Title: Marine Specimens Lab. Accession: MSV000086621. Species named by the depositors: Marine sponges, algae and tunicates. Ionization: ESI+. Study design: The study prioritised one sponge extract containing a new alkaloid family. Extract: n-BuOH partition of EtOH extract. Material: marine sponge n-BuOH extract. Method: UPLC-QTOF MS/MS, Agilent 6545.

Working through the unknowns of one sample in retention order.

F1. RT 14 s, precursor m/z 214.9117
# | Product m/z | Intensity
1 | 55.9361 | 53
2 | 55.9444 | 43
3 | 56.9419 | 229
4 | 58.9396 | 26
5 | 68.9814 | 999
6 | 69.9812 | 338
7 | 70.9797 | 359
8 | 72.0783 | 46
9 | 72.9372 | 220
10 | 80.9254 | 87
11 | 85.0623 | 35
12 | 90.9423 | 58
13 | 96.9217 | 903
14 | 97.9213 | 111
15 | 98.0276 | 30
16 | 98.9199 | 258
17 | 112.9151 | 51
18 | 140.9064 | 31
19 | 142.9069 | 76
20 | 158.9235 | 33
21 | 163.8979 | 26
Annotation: Likely inorganic or metal-containing ion. (p = 0.80)

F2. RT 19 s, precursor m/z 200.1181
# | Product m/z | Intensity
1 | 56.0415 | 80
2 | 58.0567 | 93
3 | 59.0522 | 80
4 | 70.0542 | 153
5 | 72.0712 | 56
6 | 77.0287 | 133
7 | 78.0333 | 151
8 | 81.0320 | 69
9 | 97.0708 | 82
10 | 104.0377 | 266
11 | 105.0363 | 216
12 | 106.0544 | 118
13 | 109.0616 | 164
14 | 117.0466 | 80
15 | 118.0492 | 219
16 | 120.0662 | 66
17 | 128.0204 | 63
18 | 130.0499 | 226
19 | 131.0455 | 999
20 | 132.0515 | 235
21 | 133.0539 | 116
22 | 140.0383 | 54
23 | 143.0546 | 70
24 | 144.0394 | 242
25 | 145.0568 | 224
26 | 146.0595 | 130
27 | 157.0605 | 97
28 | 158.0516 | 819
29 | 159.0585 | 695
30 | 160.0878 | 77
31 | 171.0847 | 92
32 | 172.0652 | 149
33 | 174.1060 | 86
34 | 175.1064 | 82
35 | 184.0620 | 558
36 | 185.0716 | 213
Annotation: No annotation.

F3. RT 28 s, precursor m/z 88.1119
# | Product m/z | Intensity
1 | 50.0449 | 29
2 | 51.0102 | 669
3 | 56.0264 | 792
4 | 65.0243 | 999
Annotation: The ion is C5H14N+. Much of the strong signal is not assigned to this ion.

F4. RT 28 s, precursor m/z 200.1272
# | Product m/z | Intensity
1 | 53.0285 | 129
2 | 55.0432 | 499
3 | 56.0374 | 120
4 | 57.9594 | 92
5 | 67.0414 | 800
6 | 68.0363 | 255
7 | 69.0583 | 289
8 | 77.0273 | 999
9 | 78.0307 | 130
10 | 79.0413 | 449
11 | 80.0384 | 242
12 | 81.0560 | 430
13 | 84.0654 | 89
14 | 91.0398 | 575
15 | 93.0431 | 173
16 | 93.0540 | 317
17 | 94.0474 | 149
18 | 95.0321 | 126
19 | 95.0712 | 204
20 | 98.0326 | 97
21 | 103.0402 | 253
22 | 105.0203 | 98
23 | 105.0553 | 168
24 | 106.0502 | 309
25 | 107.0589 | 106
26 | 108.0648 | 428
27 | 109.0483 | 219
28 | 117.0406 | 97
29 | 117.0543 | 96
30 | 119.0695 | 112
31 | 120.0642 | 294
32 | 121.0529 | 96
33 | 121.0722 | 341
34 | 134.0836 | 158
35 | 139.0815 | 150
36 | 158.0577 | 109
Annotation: Ion formula probably C10H18NO3+. (p = 0.60).
Peaks: 91.0398 = C3H7O3+ (loss of C7H11N); 93.0540 = C3H9O3+ (loss of C7H9N); 103.0402 = C4H7O3+ (loss of C6H11N); 105.0553 = C4H9O3+ (loss of C6H9N); 106.0502 = C3H8NO3+ (loss of C7H10); 108.0648 = C3H10NO3+ (loss of C7H8); 117.0543 = C5H9O3+ (loss of C5H9N); 119.0695 = C5H11O3+ (loss of C5H7N); 120.0642 = C4H10NO3+ (loss of C6H8)

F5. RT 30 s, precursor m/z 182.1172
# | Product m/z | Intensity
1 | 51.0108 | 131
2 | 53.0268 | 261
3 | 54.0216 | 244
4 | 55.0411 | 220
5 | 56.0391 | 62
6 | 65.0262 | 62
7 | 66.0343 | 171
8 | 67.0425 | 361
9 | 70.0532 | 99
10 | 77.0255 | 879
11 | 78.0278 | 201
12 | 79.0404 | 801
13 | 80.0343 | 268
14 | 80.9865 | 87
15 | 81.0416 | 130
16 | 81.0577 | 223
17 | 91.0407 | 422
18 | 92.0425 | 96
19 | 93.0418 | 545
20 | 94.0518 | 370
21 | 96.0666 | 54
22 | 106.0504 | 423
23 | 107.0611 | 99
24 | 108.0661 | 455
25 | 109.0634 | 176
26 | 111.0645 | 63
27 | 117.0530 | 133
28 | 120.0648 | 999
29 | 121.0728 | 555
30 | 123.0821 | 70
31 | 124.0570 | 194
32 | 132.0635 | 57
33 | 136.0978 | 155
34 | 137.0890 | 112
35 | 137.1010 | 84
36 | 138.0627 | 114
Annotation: Ion formula probably C10H16NO2+. Another ion of the same compound would help confirm this. Much of the strong signal is not assigned to this ion.

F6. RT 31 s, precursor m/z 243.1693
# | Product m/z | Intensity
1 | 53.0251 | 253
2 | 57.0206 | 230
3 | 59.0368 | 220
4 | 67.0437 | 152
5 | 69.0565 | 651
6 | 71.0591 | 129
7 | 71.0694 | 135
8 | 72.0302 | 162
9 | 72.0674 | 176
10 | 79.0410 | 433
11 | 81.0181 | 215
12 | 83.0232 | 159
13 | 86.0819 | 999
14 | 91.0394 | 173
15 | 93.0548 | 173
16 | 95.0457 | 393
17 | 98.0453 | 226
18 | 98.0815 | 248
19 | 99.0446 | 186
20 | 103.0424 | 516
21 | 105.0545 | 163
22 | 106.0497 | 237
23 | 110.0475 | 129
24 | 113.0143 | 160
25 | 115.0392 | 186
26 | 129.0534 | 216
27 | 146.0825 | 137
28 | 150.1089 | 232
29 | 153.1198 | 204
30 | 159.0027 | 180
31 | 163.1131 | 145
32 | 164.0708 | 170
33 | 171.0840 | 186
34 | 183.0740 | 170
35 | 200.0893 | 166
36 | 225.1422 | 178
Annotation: Likely formula C12H22N2O3 ([M+H]+, ion C12H23N2O3+). A better scan would help confirm this. (p = 0.74).
Peaks: 83.0232 = C3H3N2O+ (loss of C9H20O2); 91.0394 = C3H7O3+ (loss of C9H16N2); 93.0548 = C3H9O3+ (loss of C9H14N2); 99.0446 = C5H7O2+ (loss of C7H16N2O); 105.0545 = C4H9O3+ (loss of C8H14N2); 106.0497 = C3H8NO3+ (loss of C9H15N); 115.0392 = C5H7O3+ (loss of C7H16N2); 129.0534 = C6H9O3+ (loss of C6H14N2); 146.0825 = C6H12NO3+ (loss of C6H11N)

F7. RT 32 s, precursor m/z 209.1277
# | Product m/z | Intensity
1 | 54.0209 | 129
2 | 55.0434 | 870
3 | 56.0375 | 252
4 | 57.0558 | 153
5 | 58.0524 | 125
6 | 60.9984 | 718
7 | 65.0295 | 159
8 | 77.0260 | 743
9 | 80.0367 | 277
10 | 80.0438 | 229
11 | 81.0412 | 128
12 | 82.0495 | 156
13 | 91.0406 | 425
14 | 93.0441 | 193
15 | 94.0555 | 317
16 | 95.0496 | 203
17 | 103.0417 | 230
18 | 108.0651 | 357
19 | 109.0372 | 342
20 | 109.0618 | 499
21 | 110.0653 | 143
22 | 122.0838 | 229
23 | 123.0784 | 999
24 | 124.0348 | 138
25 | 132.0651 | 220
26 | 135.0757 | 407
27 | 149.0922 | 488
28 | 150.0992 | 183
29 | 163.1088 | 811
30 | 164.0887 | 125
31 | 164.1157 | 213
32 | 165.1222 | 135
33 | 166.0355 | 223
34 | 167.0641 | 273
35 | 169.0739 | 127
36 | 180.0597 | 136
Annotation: Unknown.

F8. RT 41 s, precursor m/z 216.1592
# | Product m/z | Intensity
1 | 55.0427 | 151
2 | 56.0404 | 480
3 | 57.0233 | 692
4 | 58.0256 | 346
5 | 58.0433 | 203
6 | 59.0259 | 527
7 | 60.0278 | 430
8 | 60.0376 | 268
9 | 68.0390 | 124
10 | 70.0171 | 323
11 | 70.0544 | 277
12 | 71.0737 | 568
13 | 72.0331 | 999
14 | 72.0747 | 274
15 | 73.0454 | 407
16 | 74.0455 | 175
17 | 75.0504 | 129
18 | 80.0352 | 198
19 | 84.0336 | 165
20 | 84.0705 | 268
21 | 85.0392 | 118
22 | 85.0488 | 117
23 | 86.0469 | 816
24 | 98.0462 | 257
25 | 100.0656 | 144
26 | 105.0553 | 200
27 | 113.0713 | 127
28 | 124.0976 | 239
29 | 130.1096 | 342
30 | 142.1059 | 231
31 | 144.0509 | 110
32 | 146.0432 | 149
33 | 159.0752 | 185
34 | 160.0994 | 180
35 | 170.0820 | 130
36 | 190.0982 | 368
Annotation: Ion formula probably C11H22NO3+. Much of the strong signal is not assigned to this ion.

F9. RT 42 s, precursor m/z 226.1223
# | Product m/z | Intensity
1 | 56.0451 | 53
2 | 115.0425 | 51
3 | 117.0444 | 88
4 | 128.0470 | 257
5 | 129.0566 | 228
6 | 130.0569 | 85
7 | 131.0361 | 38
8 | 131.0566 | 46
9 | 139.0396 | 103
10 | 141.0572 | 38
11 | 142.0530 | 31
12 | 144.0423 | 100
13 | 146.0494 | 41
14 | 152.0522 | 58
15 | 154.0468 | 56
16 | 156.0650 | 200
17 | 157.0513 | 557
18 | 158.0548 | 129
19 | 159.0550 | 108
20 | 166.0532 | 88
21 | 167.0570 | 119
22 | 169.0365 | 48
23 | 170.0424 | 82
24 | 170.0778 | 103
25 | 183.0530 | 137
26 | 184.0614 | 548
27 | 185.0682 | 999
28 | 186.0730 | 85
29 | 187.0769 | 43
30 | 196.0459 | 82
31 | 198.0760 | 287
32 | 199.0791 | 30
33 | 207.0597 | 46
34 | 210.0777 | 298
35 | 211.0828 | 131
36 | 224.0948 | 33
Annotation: Ion formula probably C15H16NO+. A better scan would help confirm this. Much of the strong signal is not assigned to this ion.

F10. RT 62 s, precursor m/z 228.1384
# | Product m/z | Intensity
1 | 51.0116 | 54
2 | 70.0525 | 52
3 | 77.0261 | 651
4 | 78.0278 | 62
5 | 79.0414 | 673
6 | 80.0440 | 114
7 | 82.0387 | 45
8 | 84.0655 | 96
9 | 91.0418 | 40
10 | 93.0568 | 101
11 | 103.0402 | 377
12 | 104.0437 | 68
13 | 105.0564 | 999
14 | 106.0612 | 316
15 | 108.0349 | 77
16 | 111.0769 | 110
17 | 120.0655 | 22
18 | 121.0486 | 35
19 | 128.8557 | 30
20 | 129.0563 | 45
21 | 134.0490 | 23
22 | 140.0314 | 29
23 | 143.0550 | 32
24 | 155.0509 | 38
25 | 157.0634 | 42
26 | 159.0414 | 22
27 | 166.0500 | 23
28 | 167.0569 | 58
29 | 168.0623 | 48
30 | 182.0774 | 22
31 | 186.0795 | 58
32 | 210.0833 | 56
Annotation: Ion formula probably C15H18NO+. (p = 0.58).
Peaks: 157.0634 = C11H9O+ (loss of C4H9N)

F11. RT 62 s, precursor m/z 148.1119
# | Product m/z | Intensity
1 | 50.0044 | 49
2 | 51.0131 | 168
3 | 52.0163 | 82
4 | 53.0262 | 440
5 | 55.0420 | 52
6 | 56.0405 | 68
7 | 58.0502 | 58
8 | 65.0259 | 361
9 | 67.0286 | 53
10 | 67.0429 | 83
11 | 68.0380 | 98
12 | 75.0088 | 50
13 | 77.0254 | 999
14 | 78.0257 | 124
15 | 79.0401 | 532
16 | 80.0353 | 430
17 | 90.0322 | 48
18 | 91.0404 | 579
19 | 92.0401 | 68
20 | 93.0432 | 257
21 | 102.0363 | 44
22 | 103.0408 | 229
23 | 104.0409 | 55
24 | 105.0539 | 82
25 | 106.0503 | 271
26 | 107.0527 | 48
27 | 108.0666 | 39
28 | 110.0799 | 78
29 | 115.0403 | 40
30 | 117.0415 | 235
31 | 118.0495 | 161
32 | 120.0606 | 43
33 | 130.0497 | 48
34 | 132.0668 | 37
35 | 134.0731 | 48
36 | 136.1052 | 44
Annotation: Ion formula probably C10H14N+. (p = 0.87)

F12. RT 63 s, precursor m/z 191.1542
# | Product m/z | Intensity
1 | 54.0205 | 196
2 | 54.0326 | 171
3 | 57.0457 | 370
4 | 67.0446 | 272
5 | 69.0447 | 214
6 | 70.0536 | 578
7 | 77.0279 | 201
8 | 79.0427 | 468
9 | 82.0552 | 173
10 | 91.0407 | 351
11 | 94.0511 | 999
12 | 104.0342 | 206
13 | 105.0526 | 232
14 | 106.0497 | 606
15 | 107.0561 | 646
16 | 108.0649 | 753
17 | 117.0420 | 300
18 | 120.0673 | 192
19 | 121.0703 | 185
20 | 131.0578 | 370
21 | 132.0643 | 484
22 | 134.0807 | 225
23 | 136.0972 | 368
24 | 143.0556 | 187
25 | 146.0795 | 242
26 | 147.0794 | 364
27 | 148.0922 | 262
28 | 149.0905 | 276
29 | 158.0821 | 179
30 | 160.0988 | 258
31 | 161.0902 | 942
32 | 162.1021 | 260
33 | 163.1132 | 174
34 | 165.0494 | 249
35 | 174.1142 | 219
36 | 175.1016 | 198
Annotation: Fragments with one fitting formula: 69.0447 C3H5N2+, 57.0457 C2H5N2+, 54.0326 C3H4N+.

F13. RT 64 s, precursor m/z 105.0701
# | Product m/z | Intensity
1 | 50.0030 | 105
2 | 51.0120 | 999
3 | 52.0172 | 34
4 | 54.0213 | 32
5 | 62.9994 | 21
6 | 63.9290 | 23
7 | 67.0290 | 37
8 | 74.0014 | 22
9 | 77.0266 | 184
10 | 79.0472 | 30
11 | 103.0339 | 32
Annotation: Ion formula probably C8H9+. Much of the strong signal is not assigned to this ion.

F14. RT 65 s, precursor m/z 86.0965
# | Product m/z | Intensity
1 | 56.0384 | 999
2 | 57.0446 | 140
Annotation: Ion formula probably C5H12N+. Much of the strong signal is not assigned to this ion.

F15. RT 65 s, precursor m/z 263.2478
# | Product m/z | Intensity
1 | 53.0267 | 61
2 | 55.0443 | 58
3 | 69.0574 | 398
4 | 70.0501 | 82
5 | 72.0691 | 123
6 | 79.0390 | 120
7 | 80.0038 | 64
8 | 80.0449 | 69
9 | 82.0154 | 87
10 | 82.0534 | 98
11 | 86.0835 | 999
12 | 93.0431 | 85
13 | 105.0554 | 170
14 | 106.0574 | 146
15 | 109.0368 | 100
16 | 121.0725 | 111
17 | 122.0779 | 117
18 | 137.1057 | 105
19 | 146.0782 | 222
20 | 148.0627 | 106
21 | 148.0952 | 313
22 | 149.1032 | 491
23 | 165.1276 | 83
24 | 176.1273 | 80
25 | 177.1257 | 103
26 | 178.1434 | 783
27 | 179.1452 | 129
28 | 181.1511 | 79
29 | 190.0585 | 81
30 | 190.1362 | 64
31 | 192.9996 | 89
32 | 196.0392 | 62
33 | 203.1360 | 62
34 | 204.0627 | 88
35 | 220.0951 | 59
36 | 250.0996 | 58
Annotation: Unknown.

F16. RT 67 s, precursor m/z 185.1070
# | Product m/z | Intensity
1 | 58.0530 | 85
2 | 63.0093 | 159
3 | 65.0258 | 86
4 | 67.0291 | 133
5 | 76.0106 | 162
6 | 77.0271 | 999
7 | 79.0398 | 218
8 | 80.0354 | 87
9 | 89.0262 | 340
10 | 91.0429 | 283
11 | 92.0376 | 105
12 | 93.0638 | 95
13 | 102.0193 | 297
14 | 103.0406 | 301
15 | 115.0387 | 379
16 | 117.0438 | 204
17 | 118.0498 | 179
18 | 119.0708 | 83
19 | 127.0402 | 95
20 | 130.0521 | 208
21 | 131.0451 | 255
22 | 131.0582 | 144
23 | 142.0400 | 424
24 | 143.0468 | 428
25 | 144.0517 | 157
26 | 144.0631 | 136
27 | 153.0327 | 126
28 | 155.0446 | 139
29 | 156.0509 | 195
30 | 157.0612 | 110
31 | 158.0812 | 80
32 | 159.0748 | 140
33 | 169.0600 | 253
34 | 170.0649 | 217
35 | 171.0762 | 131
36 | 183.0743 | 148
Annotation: Ion formula probably C12H13N2+. Much of the strong signal is not assigned to this ion.
